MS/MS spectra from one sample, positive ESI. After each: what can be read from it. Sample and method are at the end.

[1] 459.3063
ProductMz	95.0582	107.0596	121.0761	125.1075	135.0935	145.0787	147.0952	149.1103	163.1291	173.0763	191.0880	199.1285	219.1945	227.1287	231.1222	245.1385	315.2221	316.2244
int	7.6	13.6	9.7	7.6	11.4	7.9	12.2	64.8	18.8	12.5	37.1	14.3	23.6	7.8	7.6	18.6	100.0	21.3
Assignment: Fragments with one fitting formula: 125.1075 C7H13N2+, 121.0761 C7H9N2+, 107.0596 C6H7N2+. Retention 5.9 min.

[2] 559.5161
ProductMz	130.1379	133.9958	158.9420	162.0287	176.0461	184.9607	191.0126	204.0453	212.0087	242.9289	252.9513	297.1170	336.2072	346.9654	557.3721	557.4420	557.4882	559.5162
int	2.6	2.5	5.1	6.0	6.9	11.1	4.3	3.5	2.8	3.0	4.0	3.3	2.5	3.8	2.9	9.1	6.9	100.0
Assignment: Reads as inorganic or metal-containing ion. This scan alone may not settle the call. Retention 8.4 min.

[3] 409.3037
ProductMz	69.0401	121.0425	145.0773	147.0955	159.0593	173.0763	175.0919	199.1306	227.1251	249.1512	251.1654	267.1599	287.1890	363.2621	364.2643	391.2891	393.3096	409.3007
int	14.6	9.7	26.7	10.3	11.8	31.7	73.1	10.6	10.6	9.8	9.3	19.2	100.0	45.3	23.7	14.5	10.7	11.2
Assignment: Neutral losses: C2H6O to 363.2621. Retention 5.8 min.

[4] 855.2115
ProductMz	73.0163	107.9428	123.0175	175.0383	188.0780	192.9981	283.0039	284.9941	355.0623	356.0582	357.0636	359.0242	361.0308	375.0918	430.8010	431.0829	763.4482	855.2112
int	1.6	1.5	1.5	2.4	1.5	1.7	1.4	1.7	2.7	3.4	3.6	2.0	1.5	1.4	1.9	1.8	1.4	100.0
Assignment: Ion formula probably C42H40NaO18+. Retention 7.7 min.

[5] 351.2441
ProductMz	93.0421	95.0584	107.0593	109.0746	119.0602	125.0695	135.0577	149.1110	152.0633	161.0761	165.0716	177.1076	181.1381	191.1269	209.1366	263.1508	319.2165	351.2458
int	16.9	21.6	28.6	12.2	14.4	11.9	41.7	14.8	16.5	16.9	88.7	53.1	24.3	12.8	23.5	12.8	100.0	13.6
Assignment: Ion formula probably C23H31N2O+. This scan alone may not settle the call. Much of the strong signal is not assigned to this ion. Retention 5.3 min.

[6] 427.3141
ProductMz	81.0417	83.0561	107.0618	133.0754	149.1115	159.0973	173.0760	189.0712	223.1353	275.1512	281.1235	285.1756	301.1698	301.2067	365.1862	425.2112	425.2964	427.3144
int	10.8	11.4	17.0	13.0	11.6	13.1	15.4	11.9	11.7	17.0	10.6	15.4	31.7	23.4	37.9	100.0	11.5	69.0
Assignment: Fragments with one fitting formula: 133.0754 C8H9N2+. Retention 5.6 min.

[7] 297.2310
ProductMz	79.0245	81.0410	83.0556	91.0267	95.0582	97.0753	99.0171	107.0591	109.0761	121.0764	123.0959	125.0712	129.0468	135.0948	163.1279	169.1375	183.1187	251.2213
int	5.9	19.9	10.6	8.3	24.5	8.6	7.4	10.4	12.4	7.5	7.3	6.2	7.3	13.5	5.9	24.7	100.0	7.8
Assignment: Fragments with one fitting formula: 121.0764 C7H9N2+, 109.0761 C6H9N2+, 97.0753 C5H9N2+. Retention 5.4 min.

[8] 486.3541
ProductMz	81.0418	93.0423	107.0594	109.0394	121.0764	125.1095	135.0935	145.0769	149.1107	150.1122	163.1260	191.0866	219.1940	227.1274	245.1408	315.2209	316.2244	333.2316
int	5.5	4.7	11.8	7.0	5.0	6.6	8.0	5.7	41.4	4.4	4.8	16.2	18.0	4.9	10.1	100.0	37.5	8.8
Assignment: Fragments with one fitting formula: 121.0764 C7H9N2+, 109.0394 C5H5N2O+. Retention 6.3 min.

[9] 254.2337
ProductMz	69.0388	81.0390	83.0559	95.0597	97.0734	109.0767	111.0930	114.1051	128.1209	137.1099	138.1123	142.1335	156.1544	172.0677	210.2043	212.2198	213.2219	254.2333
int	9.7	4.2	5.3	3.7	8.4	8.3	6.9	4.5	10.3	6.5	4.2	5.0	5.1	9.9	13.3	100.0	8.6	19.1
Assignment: Fragments with one fitting formula: 142.1335 C7H16N3+, 109.0767 C6H9N2+. Retention 9.3 min.

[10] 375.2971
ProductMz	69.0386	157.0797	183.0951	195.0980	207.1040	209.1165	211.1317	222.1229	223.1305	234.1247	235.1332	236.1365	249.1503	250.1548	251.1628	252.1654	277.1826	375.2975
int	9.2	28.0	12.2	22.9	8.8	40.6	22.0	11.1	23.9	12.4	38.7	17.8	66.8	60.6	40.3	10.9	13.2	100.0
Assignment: No annotation. Retention 5.4 min.

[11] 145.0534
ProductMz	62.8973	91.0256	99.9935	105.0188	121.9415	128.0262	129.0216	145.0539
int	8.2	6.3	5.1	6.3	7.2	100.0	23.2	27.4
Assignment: Ion formula probably C6H10ClN2+. This scan alone may not settle the call. Retention 7.0 min.

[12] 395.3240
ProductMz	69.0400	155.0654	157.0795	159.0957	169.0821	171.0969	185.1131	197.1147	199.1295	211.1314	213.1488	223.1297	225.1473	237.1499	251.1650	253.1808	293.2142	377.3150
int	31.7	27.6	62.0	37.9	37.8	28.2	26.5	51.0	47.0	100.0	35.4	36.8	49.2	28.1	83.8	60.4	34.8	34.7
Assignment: No annotation. Retention 5.9 min.

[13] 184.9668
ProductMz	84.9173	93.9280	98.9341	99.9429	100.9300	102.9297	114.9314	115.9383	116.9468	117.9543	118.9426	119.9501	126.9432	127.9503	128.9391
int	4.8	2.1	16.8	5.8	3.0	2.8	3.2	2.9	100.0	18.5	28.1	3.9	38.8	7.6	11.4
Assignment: Reads as inorganic or metal-containing ion. Retention 9.4 min.

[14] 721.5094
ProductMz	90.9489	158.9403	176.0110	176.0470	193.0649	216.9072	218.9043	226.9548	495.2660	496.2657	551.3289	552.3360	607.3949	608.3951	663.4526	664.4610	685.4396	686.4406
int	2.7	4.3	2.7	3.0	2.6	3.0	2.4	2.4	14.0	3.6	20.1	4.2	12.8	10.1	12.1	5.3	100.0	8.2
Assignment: Ion formula probably C44H70N2O4P+. Another ion of the same compound would help confirm this. Much of the strong signal is not assigned to this ion. Retention 8.6 min.

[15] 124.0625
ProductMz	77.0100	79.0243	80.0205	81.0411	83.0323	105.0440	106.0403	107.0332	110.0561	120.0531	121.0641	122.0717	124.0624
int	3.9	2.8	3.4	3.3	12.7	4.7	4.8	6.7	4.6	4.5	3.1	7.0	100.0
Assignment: No annotation. Retention 9.3 min.

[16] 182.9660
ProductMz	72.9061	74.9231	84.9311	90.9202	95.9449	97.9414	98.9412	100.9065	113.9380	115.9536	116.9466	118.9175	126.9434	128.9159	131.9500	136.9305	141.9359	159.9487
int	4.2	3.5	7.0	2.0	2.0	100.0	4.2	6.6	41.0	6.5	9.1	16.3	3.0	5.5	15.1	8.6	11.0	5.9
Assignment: Reads as inorganic or metal-containing ion. Retention 9.7 min.

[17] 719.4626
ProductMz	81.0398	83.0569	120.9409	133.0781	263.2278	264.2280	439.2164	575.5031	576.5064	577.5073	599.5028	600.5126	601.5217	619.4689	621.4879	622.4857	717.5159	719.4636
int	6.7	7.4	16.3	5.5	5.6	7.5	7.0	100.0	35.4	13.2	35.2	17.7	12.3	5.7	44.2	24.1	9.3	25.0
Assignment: Likely formula C39H69O8P ([M+Na]+, ion C39H69NaO8P+). Class: Glycerophospholipids. This scan alone may not settle the call. Retention 7.0 min.

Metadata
Organism or sample type: Trametes versicolor
Instrument: impact HD
Extract: methanol
Material: mushroom fruiting body tissue
Setting: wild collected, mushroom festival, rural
Project: Mount Pisgah Mushrooms 2019 Samples
Keywords: Mushrooms, Mount Pisgah
Repository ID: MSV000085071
